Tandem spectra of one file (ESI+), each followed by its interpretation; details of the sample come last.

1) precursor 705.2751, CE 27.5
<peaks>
85.029 [171] = C4H5O2+
105.034 [999] = C7H5O+
147.080 [214] = C10H11O+
183.117 [207] = C14H15+
211.111 [211] = C15H15O+
251.143 [179] = C18H19O+
279.138 [186] = C19H19O2+
287.092 [221] = C16H15O5+
297.148 [218]
299.164 [162] = C19H23O3+
307.133 [175] = C20H19O3+
325.144 [939] = C20H21O4+
343.155 [365] = C20H23O5+
465.191 [725] = C27H29O7+
</peaks>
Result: C35H45O15+; most likely C35H44O15 as [M+H]+. No structure assigned.

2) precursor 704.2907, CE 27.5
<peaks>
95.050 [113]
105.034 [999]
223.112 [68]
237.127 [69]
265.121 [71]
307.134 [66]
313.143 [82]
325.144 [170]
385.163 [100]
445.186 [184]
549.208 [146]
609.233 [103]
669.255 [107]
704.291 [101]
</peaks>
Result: Precursor loses H2O + NH3 to 669.255. By mass alone: 95.050 C6H7O+.

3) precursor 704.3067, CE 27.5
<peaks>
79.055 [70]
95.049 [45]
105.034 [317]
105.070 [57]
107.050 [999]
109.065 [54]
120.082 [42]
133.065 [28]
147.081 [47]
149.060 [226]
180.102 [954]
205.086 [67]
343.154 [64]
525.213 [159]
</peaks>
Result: Ranked ion formulas (unconfirmed): C39H45F2N3O5P+ (score 0.58, explains 94%); C39H46NO11+ (score 0.41, explains 87%). The first would be C39H44F2N3O5P as [M+H]+. Assuming C39H45F2N3O5P+: fragment formulas: 180.102 C10H14NO2+, 149.060 C9H9O2+, 109.065 C7H9O+, 95.049 C6H7O+.

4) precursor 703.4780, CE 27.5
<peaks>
91.055 [22]
119.049 [81] = C8H7O+
147.044 [999] = C9H7O2+
251.198 [26]
271.222 [21]
379.009 [20]
417.262 [85]
</peaks>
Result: Ion formula probably C41H67O9+.

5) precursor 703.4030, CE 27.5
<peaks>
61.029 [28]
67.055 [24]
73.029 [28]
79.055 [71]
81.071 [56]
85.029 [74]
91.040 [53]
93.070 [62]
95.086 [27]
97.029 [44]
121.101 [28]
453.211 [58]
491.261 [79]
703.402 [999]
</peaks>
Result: By mass alone: 121.101 C9H13+, 97.029 C5H5O2+, 95.086 C7H11+, 93.070 C7H9+.

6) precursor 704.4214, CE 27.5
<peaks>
67.055 [385] = C5H7+
79.055 [274] = C6H7+
81.071 [448] = C6H9+
91.055 [211] = C7H7+
93.070 [359] = C7H9+
95.086 [190] = C7H11+
105.070 [194] = C8H9+
107.086 [126] = C8H11+
133.101 [181] = C10H13+
147.117 [234] = C11H15+
171.116 [150] = C13H15+
449.288 [226]
475.305 [999]
507.329 [155]
</peaks>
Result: Ion formula C35H62NO13+; adduct and structure open.

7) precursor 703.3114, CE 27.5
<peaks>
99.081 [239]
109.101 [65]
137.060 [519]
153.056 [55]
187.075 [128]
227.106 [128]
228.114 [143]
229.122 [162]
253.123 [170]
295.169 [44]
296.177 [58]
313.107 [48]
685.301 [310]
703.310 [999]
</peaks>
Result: Precursor loses H2O to 685.301. By mass alone: 137.060 C8H9O2+, 109.101 C8H13+, 99.081 C6H11O+.

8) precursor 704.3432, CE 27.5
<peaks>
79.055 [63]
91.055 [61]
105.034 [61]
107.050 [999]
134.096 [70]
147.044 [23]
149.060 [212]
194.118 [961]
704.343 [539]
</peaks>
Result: Ranked ion formulas (unconfirmed): C40H50NO10+ (score 0.57, explains 87%). The first would be C40H49NO10 as [M+H]+. Assuming C40H50NO10+: fragments: 194.118 C11H16NO2+, 149.060 C9H9O2+, 134.096 C9H12N+, 107.050 C7H7O+, 105.034 C7H5O+, 91.055 C7H7+, 79.055 C6H7+.

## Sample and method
Source given for the study: Taxus wallichiana var. chinensis
Instrument: Q Exactive
Study: Reference metabolome of Taxus wallichiana var. chinensis, several tissues, redundant spectra removed
